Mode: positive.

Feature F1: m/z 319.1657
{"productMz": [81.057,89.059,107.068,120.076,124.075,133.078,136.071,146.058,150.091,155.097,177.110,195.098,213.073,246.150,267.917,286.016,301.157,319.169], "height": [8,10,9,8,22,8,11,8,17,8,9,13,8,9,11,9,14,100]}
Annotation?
Mass differences fit H2O to 301.157. By mass alone: 89.059 C4H9O2+. Retention 2.9 min.

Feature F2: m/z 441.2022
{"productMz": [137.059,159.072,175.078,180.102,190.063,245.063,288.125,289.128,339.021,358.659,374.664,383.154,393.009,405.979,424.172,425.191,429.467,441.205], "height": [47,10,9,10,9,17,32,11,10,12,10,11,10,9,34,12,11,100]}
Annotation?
Tentative composition C24H29N2O6+. Retention 3.0 min.

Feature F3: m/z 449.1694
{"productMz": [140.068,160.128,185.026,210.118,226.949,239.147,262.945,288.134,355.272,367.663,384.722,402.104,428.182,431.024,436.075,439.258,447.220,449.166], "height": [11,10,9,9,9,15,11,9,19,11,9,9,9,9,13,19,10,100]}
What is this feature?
Composition C23H26N2NaO6+; not identified further. Another ion of the same compound would help confirm this. Retention 3.2 min.

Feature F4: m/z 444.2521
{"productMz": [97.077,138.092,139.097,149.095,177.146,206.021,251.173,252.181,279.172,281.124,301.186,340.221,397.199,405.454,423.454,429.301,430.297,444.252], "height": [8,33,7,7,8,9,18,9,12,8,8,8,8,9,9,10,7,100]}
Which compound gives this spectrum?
By mass alone: 138.092 C8H12NO+, 97.077 C5H9N2+. Retention 4.3 min.

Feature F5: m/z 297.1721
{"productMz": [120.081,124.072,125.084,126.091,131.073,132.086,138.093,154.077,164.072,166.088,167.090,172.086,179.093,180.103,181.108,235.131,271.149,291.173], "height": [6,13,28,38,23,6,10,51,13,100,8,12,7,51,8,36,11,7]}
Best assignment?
Ranked ion formulas (unconfirmed): C16H26ClN2O+, score 0.08. By mass alone: 138.093 C8H12NO+, 120.081 C8H10N+. Retention 4.7 min.

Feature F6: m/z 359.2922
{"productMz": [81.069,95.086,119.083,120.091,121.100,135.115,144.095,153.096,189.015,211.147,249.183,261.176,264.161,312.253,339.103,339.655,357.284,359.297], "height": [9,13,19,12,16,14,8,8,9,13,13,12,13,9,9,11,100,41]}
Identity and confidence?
Tentative composition C24H39O2+. A better scan would help confirm this. Much of the strong signal is not assigned to this ion. Retention 4.9 min.

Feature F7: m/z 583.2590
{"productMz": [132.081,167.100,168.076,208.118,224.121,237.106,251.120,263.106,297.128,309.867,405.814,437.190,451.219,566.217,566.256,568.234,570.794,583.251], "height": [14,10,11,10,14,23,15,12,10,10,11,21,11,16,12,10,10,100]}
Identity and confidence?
Tentative composition C33H35N4O6+. A better scan would help confirm this. Retention 5.0 min.
Peaks:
  m/z 583.251 C33H35N4O6+ precursor
  m/z 297.128 C22H17O+
  m/z 263.106 C18H15O2+
  m/z 208.118 C8H18NO5+
  m/z 168.076 C7H10N3O2+
  m/z 132.081 C9H10N+

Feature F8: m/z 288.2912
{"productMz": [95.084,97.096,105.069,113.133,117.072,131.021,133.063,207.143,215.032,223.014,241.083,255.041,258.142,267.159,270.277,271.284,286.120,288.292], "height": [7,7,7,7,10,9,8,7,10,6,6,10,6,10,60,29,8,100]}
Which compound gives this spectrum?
Tentative composition C17H38NO2+. A better scan would help confirm this. Retention 5.2 min.

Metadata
Sample origin: Homo sapiens
Instrument: impact
Study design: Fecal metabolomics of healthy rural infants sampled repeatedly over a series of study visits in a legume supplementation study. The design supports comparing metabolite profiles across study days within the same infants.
Sample metadata: extract: ethanol-water (9:1); material: feces; time: day 2; method: C18 reverse phase, ESI positive, Maxis Impact HD; clinical group: healthy
Dataset: Malawi Legume Study
